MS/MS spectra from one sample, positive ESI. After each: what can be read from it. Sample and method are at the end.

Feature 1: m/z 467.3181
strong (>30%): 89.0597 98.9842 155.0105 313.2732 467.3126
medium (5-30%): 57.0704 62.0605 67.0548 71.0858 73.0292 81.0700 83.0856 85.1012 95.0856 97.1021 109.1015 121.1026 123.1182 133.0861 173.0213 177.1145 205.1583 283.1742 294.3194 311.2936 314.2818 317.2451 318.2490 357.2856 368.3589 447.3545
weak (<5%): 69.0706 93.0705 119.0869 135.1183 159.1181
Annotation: Fragments with one fitting formula: 159.1181 C12H15+, 109.1015 C8H13+, 97.1021 C7H13+, 95.0856 C7H11+, 93.0705 C7H9+, 89.0597 C4H9O2+, 85.1012 C6H13+, 83.0856 C6H11+, 81.0700 C6H9+, 73.0292 C3H5O2+, 71.0858 C5H11+, 69.0706 C5H9+, 67.0548 C5H7+, 62.0605 C2H8NO+, 57.0704 C4H9+. Often a marker: 89.0597 (polyethylene glycol unit); isomers are possible. Retention 5.5 min.

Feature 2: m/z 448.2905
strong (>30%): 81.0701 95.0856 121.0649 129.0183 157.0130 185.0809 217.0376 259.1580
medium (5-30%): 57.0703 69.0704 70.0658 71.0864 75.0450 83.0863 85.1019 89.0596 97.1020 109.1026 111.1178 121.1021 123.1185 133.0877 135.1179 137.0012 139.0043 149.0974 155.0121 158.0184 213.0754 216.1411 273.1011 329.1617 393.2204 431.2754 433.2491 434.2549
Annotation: Ion formula probably C22H42NO8+. Retention 5.6 min.
Assigned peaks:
  213.0754 C10H13O5+
  185.0809 C9H13O4+
  157.0130 C6H5O5+
  149.0974 C10H13O+
  135.1179 C10H15+
  133.0877 C9H11N+•
  129.0183 C5H5O4+
  121.1021 C9H13+
  121.0649 C8H9O+
  111.1178 C8H15+
  97.1020 C7H13+
  95.0856 C7H11+
  89.0596 C4H9O2+
  85.1019 C6H13+
  83.0863 C6H11+
  81.0701 C6H9+
  75.0450 C3H7O2+
  71.0864 C5H11+
  70.0658 C4H8N+
  69.0704 C5H9+
  57.0703 C4H9+

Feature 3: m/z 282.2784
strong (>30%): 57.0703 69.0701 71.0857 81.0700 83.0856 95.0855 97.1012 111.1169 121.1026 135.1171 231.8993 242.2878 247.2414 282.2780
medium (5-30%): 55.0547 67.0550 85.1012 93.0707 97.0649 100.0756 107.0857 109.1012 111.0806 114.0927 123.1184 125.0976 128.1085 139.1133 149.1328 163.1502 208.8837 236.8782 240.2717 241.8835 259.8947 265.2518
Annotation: Ion formula probably C18H36NO+. Retention 5.7 min.
Assigned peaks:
  282.2780 C18H36NO+ precursor
  265.2518 C18H33O+
  247.2414 C18H31+
  149.1328 C11H17+
  135.1171 C10H15+
  111.1169 C8H15+
  111.0806 C7H11O+
  109.1012 C8H13+
  107.0857 C8H11+
  100.0756 C5H10NO+
  97.1012 C7H13+
  97.0649 C6H9O+
  95.0855 C7H11+
  93.0707 C7H9+
  85.1012 C6H13+
  83.0856 C6H11+
  81.0700 C6H9+
  71.0857 C5H11+
  69.0701 C5H9+
  67.0550 C5H7+
  57.0703 C4H9+
  55.0547 C4H7+

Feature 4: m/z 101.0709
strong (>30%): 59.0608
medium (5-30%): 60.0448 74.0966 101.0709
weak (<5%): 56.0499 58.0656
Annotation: Ion C4H9N2O+, likely [M+H]+ of C4H8N2O; structure open. Class: Carboxylic acids and derivatives. Retention 7.7 min.
Assigned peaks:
  101.0709 C4H9N2O+ precursor
  60.0448 C2H6NO+
  59.0608 C2H7N2+
  56.0499 C3H6N+
Chance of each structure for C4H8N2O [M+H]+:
  N-(1-aminoethylidene)acetamide, CC(=O)N=C(C)N 12%
  N-(methyliminomethyl)acetamide, CN=CNC(C)=O 5%
  not listed 83%

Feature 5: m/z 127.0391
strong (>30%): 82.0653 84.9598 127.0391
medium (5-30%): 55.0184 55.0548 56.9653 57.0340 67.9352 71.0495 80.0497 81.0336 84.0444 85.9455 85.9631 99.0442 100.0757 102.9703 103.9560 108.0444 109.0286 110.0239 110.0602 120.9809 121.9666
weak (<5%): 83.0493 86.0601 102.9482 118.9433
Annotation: Ion formula probably C6H7O3+. A better scan would help confirm this. Much of the strong signal is not assigned to this ion. Retention 9.0 min.

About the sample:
Sample origin: Mus musculus
Instrument: Q-Exactive
Preparation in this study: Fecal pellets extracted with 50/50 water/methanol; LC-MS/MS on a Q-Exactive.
Extract: 50/50 water/methanol
Setting: On counter
Medium: high-fat diet
Dose: 4 weeks
Cage: 12
Latitude and longitude as deposited: 32.84 N, 117.26 W
Genotype: LDLR knockout
Treatment: room air control
Material: feces
Time: collection 1
Study: Mouse Fecal Metabolites
Tags: Mouse, Fecal, Feces
MassIVE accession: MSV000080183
